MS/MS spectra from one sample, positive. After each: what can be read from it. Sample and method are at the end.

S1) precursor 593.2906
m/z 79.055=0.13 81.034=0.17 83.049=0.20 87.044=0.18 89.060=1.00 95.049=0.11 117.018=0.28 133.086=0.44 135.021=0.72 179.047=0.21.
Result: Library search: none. Tentative formulas, best first: C29H46NaO11+ 0.11. Small ions: 95.049 C6H7O+, 89.060 C4H9O2+, 87.044 C4H7O2+, 83.049 C5H7O+, 81.034 C5H5O+, 79.055 C6H7+. Possible markers: 89.060 (polyethylene glycol unit). tR 162 s.

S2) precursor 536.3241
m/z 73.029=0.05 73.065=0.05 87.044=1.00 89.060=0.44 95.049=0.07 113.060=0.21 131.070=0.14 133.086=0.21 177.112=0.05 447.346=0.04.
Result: Likely formula C22H46O13 ([M+NH4]+, ion C22H50NO13+). Class: Organooxygen compounds. tR 163 s.
Annotated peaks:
  131.070 C6H11O3+
  113.060 C6H9O2+
  95.049 C6H7O+
  89.060 C4H9O2+
  87.044 C4H7O2+
  73.065 C4H9O+
  73.029 C3H5O2+

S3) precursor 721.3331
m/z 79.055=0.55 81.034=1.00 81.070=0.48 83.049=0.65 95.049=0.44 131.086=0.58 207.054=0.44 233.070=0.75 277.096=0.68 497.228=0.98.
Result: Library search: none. Formula: undetermined. Small ions: 131.086 C10H11+, 95.049 C6H7O+, 83.049 C5H7O+, 81.070 C6H9+, 81.034 C5H5O+, 79.055 C6H7+. tR 164 s.

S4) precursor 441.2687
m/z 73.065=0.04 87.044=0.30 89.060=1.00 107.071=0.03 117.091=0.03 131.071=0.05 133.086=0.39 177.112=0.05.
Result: Composition C20H41O10+; not identified further. Class: Organooxygen compounds. tR 165 s.
Annotated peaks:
  131.071 C6H11O3+
  89.060 C4H9O2+
  87.044 C4H7O2+
  73.065 C4H9O+
Chance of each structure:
  decaethylene glycol, OCCOCCOCCOCCOCCOCCOCCOCCOCCOCCO as [M+H-H2O]+ (20%)
  CCOCCOCCOCCOCCOCCOCCOCCOCCC(=O)OC as [M+H]+ (10%)
  C=COCCOCCOCCOCCOCCOCCOCCOCCOCCO as [M+H]+ (in silico) (7%)
  1,4,7,10,13,16,19,22,25,28-decaoxacyclotriacontane, C1COCCOCCOCCOCCOCCOCCOCCOCCOCCO1 as [M+H]+ (5%)
  none of these (58%)

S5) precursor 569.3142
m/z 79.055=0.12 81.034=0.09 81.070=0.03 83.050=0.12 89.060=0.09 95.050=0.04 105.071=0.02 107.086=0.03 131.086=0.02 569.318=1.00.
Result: [M+Na]+ of C24H50O13, probably dodecaethylene glycol, OCCOCCOCCOCCOCCOCCOCCOCCOCCOCCOCCOCCO. Class: Organooxygen compounds. Another ion of the same compound would help confirm this. tR 167 s.
Annotated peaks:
  569.318 C24H50NaO13+ (precursor)
  131.086 C10H11+
  107.086 C8H11+
  105.071 C8H9+
  95.050 C6H7O+
  89.060 C4H9O2+ from *CCOCCO
  83.050 C5H7O+
  81.070 C6H9+
  81.034 C5H5O+
  79.055 C6H7+

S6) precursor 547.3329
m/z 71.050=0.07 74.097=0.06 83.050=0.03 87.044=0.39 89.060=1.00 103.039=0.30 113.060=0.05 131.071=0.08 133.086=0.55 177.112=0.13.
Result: [M+H]+ of C24H50O13; probably dodecaethylene glycol, OCCOCCOCCOCCOCCOCCOCCOCCOCCOCCOCCOCCO or a near isomer. Class: Organooxygen compounds. tR 167 s.
Annotated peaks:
  131.071 C6H11O3+
  113.060 C6H9O2+
  103.039 C4H7O3+
  89.060 C4H9O2+
  87.044 C4H7O2+
  71.050 C4H7O+
Chance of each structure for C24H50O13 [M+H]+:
  dodecaethylene glycol, OCCOCCOCCOCCOCCOCCOCCOCCOCCOCCOCCOCCO (40%)
  none of these (60%)

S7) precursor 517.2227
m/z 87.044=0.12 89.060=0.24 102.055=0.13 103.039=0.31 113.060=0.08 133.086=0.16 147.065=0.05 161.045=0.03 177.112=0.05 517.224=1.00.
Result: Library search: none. Tentative formulas, best first: C19H37N2O14+ 0.29. Small ions: 113.060 C6H9O2+, 103.039 C4H7O3+, 102.055 C4H8NO2+, 89.060 C4H9O2+, 87.044 C4H7O2+. Possible markers: 89.060 (polyethylene glycol unit). tR 168 s.

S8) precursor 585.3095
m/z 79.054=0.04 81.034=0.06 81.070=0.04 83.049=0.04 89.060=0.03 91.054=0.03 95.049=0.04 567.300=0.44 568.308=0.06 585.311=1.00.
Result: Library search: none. Tentative formulas, best first: C26H49O14+ 0.68. The first would be C26H48O14 as [M+H]+. Under C26H49O14+: fragment formulas: 567.300 C26H47O13+, 95.049 C6H7O+, 91.054 C7H7+, 89.060 C4H9O2+, 83.049 C5H7O+, 81.070 C6H9+, 81.034 C5H5O+, 79.054 C6H7+. Mass differences fit H2O to 567.300. tR 169 s.

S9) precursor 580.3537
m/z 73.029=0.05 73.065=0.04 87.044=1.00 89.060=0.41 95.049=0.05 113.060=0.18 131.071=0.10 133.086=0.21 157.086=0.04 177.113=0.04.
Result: Ion formula probably C24H54NO14+. Class: Organooxygen compounds. tR 169 s.
Annotated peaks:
  131.071 C6H11O3+
  113.060 C6H9O2+
  95.049 C6H7O+
  89.060 C4H9O2+
  87.044 C4H7O2+
  73.065 C4H9O+
  73.029 C3H5O2+
Chance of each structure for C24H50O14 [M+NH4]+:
  OCCOCCOCCOCCOCCOCCOCCOCCOCCOCCOCCOCCOO (20%)
  OCCOCCOCCOCCOCCOCCOOCCOCCOCCOCCOCCOCCO (4%)
  none of these (76%)

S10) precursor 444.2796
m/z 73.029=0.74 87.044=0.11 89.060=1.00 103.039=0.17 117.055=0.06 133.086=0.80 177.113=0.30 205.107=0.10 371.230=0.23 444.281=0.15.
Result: Ion formula probably C19H42NO10+. tR 169 s.
Annotated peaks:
  444.281 C19H42NO10+ (precursor)
  371.230 C19H33NO6+•
  205.107 C9H17O5+
  117.055 C5H9O3+
  103.039 C4H7O3+
  89.060 C4H9O2+
  87.044 C4H7O2+
  73.029 C3H5O2+

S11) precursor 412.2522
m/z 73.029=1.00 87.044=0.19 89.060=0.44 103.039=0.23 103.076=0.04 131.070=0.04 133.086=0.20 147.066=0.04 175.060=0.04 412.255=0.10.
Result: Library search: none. Tentative formulas, best first: C18H38NO9+ 0.20. Small ions: 103.039 C4H7O3+, 89.060 C4H9O2+, 87.044 C4H7O2+, 73.029 C3H5O2+. Possible markers: 89.060 (polyethylene glycol unit). tR 170 s.

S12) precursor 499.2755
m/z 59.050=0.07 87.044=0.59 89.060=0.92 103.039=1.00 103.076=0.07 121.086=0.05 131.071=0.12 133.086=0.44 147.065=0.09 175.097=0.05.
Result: Likely formula C22H42O12 ([M+H]+, ion C22H43O12+). tR 172 s.
Annotated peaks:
  175.097 C8H15O4+
  147.065 C6H11O4+
  131.071 C6H11O3+
  121.086 C5H13O3+
  103.076 C5H11O2+
  103.039 C4H7O3+
  89.060 C4H9O2+
  87.044 C4H7O2+
  59.050 C3H7O+
Chance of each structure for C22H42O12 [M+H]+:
  O=C1COCCOCCOCCOCCOCCOCCOCCOCCOCCOCCO1 (in silico) (15%)
  CC(C)(C)OC(=O)COCCOCCOCCOCCOCCOCCOCCOCC(=O)O (7%)
  none of these (78%)

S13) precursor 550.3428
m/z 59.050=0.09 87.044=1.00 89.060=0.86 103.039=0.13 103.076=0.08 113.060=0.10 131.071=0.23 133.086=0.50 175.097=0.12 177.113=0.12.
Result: Likely formula C23H48O13 ([M+NH4]+, ion C23H52NO13+). tR 174 s.
Annotated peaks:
  175.097 C8H15O4+
  131.071 C6H11O3+
  113.060 C6H9O2+
  103.076 C5H11O2+
  103.039 C4H7O3+
  89.060 C4H9O2+
  87.044 C4H7O2+
  59.050 C3H7O+

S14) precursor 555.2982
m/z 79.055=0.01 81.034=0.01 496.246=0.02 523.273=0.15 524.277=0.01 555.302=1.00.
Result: Likely formula C23H48O13 ([M+Na]+, ion C23H48NaO13+). Another ion of the same compound would help confirm this. tR 174 s.
Annotated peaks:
  555.302 C23H48NaO13+ (precursor)
  523.273 C22H44NaO12+
  81.034 C5H5O+
  79.055 C6H7+

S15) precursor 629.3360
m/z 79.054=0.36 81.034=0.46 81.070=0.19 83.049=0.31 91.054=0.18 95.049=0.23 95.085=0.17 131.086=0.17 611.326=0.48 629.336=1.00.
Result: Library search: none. Tentative formulas, best first: C28H53O15+ 0.73; C41H45N2O4+ 0.11; C26H54NaO15+ 0.10. The first would be C28H52O15 as [M+H]+. Under C28H53O15+: main product ions: 611.326 C28H51O14+, 131.086 C10H11+, 95.085 C7H11+, 95.049 C6H7O+, 91.054 C7H7+, 83.049 C5H7O+, 81.070 C6H9+, 81.034 C5H5O+, 79.054 C6H7+. Mass differences fit H2O to 611.326. tR 174 s.

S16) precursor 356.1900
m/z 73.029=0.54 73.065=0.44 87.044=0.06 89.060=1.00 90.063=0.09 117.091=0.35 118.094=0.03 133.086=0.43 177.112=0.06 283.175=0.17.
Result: Likely formula C14H26O9 ([M+NH4]+, ion C14H30NO9+). tR 175 s.
Annotated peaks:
  283.175 C12H27O7+
  117.091 C6H13O2+
  89.060 C4H9O2+
  87.044 C4H7O2+
  73.065 C4H9O+
  73.029 C3H5O2+
Chance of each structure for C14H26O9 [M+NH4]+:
  O=C(O)CCOCCOCCOCCOCCOCCC(=O)O (37%)
  O=COCCOCCOCCOCCOCCOCCOC=O (in silico) (5%)
  none of these (58%)

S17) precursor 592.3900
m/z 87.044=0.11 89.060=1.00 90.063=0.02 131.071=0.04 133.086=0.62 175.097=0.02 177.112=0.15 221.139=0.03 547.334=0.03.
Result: Likely formula C26H54O13 ([M+NH4]+, ion C26H58NO13+). Class: Organooxygen compounds. tR 176 s.
Annotated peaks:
  131.071 C6H11O3+
  89.060 C4H9O2+
  87.044 C4H7O2+
Chance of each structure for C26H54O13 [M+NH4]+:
  CCOCCOCCOCCOCCOCCOCCOCCOCCOCCOCCOCCOCCO (43%)
  OCCOCCOCCOCCOCCOCCCCOCCOCCOCCOCCOCCOCCO (5%)
  none of these (52%)

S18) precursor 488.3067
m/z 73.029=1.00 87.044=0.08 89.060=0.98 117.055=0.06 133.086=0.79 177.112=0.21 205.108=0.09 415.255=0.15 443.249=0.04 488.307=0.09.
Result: Likely formula C21H42O11 ([M+NH4]+, ion C21H46NO11+). tR 176 s.
Annotated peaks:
  488.307 C21H46NO11+ (precursor)
  443.249 C19H39O11+
  415.255 C18H39O10+
  205.108 C9H17O5+
  117.055 C5H9O3+
  89.060 C4H9O2+
  87.044 C4H7O2+
  73.029 C3H5O2+
Chance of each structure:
  CCOC(=O)CCOCCOCCOCCOCCOCCOCCOCCOCCO as [M+NH4]+ (27%)
  OCCOCCOCCOCCOCCOCCOCCOCCOCCOCC1CO1 as [M+NH4]+ (7%)
  NCOCCOCCOCCOCCOCCOCCOCCOCCOCCOCCO as [M+H]+ (3%)
  O=CCCOCCOCCOCCOCCOCCOCCOCCOCCOCCO as [M+NH4]+ (in silico) (3%)
  none of these (60%)

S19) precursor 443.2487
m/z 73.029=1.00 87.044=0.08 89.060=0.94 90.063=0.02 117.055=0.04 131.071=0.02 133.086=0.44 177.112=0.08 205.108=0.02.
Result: Likely formula C19H38O11 ([M+H]+, ion C19H39O11+). tR 177 s.
Annotated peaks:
  117.055 C5H9O3+
  89.060 C4H9O2+
  87.044 C4H7O2+
  73.029 C3H5O2+
Chance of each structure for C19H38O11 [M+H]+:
  O=COCCOCCOCCOCCOCCOCCOCCOCCOCCO (in silico) (17%)
  O=C(O)CCOCCOCCOCCOCCOCCOCCOCCOCCO (5%)
  none of these (78%)

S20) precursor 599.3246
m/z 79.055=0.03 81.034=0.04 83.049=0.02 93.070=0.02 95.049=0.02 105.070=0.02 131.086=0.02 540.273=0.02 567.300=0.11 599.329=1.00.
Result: Likely formula C25H52O14 ([M+Na]+, ion C25H52NaO14+). Another ion of the same compound would help confirm this. tR 179 s.
Annotated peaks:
  599.329 C25H52NaO14+ (precursor)
  567.300 C24H48NaO13+
  131.086 C10H11+
  105.070 C8H9+
  95.049 C6H7O+
  93.070 C7H9+
  83.049 C5H7O+
  81.034 C5H5O+
  79.055 C6H7+

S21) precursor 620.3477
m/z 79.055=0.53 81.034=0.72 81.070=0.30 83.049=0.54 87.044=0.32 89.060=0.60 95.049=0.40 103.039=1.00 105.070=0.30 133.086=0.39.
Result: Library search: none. Tentative formulas, best first: C26H54NO15+ 0.17. Small ions: 105.070 C8H9+, 103.039 C4H7O3+, 95.049 C6H7O+, 89.060 C4H9O2+, 87.044 C4H7O2+, 83.049 C5H7O+, 81.070 C6H9+, 81.034 C5H5O+, 79.055 C6H7+. Possible markers: 89.060 (polyethylene glycol unit). tR 180 s.

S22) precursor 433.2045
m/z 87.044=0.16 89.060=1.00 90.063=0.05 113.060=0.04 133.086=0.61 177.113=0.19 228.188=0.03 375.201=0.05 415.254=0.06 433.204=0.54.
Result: Likely formula C18H34O10 ([M+Na]+, ion C18H34NaO10+). Another ion of the same compound would help confirm this. tR 181 s.
Annotated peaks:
  433.204 C18H34NaO10+ (precursor)
  89.060 C4H9O2+
  87.044 C4H7O2+

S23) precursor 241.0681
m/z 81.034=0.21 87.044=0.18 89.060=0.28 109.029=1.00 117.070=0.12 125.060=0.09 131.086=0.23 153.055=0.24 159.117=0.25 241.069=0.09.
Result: Ion formula probably C9H14NaO6+. The call may need more than this one scan. tR 181 s.
Annotated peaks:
  241.069 C9H14NaO6+ (precursor)
  153.055 C8H9O3+
  125.060 C7H9O2+
  109.029 C6H5O2+
  89.060 C4H9O2+
  87.044 C4H7O2+
  81.034 C5H5O+
Chance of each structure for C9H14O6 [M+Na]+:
  triacetin, CC(=O)OCC(COC(C)=O)OC(C)=O (45%)
  1,1-diacetyloxypropan-2-yl acetate, CC(=O)OC(C)C(OC(C)=O)OC(C)=O (3%)
  none of these (52%)

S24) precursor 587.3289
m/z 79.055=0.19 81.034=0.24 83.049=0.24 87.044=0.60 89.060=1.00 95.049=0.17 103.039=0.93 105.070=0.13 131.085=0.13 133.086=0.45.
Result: Likely formula C26H50O14 ([M+H]+, ion C26H51O14+). tR 183 s.
Annotated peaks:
  131.085 C10H11+
  105.070 C8H9+
  103.039 C4H7O3+
  95.049 C6H7O+
  89.060 C4H9O2+
  87.044 C4H7O2+
  83.049 C5H7O+
  81.034 C5H5O+
  79.055 C6H7+
Chance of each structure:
  CC(C)(C)OC(=O)COCCOCCOCCOCCOCCOCCOCCOCCOCCOCC(=O)O as [M+H]+ (18%)
  O=C(CO)OCCOCCOCCOCCOCCOCCOCCOCCOCCOCCOCCOCCO as [M+H-H2O]+ (4%)
  none of these (78%)

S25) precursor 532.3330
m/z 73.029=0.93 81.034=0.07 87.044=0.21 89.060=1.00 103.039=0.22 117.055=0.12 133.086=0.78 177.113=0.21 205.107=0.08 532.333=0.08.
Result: Ion formula probably C23H50NO12+. tR 184 s.
Annotated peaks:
  532.333 C23H50NO12+ (precursor)
  205.107 C9H17O5+
  117.055 C5H9O3+
  103.039 C4H7O3+
  89.060 C4H9O2+
  87.044 C4H7O2+
  81.034 C5H5O+
  73.029 C3H5O2+
Chance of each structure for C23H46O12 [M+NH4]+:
  CCOC(=O)CCOCCOCCOCCOCCOCCOCCOCCOCCOCCO (18%)
  OCCOCCOCCOCCOCCOCCOCCOCCOCCOCCOCC1CO1 (17%)
  O=CCCOCCOCCOCCOCCOCCOCCOCCOCCOCCOCCO (in silico) (4%)
  none of these (61%)

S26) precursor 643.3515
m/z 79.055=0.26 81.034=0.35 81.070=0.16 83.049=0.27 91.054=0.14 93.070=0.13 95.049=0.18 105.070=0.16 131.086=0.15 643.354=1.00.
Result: Ion formula probably C27H56NaO15+. Another ion of the same compound would help confirm this. tR 185 s.
Annotated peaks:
  643.354 C27H56NaO15+ (precursor)
  131.086 C10H11+
  105.070 C8H9+
  95.049 C6H7O+
  93.070 C7H9+
  91.054 C7H7+
  83.049 C5H7O+
  81.070 C6H9+
  81.034 C5H5O+
  79.055 C6H7+

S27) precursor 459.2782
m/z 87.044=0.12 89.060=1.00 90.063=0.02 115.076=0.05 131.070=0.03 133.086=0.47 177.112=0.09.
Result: Tentatively decaethylene glycol, OCCOCCOCCOCCOCCOCCOCCOCCOCCOCCO (C20H42O11, [M+H]+). Class: Organooxygen compounds. tR 185 s.
Annotated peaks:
  115.076 C6H11O2+
  89.060 C4H9O2+
  87.044 C4H7O2+
Chance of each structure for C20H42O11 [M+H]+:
  decaethylene glycol, OCCOCCOCCOCCOCCOCCOCCOCCOCCOCCO (58%)
  none of these (42%)

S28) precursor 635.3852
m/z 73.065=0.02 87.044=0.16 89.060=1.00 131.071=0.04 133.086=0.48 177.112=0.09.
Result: [M+H]+ of C28H58O15; probably HO-PEG14-OH, OCCOCCOCCOCCOCCOCCOCCOCCOCCOCCOCCOCCOCCOCCO or a near isomer. Class: Organooxygen compounds. tR 186 s.
Annotated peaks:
  131.071 C6H11O3+
  89.060 C4H9O2+
  87.044 C4H7O2+
Chance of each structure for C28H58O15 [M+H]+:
  HO-PEG14-OH, OCCOCCOCCOCCOCCOCCOCCOCCOCCOCCOCCOCCOCCOCCO (42%)
  none of these (58%)

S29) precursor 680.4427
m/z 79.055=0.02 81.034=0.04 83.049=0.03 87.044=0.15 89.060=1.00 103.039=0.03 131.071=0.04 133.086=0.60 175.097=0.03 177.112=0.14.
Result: Likely formula C30H62O15 ([M+NH4]+, ion C30H66NO15+). Class: Organooxygen compounds. tR 186 s.
Annotated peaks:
  131.071 C6H11O3+
  89.060 C4H9O2+
  87.044 C4H7O2+
  81.034 C5H5O+
Chance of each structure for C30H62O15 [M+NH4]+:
  CCOCCOCCOCCOCCOCCOCCOCCOCCOCCOCCOCCOCCOCCOCCO (43%)
  OCCOCCOCCOCCOCCOCCOCCCCOCCOCCOCCOCCOCCOCCOCCO (17%)
  none of these (40%)

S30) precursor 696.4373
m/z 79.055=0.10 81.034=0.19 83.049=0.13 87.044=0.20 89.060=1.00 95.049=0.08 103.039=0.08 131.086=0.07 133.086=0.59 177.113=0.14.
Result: Tentatively HO-PEG15-OH, OCCOCCOCCOCCOCCOCCOCCOCCOCCOCCOCCOCCOCCOCCOCCO (C30H62O16, [M+NH4]+). tR 186 s.
Annotated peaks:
  131.086 C10H11+
  103.039 C4H7O3+
  95.049 C6H7O+
  89.060 C4H9O2+
  87.044 C4H7O2+
  83.049 C5H7O+
  81.034 C5H5O+
  79.055 C6H7+
Chance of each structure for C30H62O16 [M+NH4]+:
  HO-PEG15-OH, OCCOCCOCCOCCOCCOCCOCCOCCOCCOCCOCCOCCOCCOCCOCCO (57%)
  none of these (43%)

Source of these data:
Instrument: Q Exactive
Run type: blank
Method: C18 RP-UHPLC Q Exactive positive
Title: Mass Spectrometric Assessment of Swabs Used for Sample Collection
Tags: Swab, metabolomics, GNPS, feces
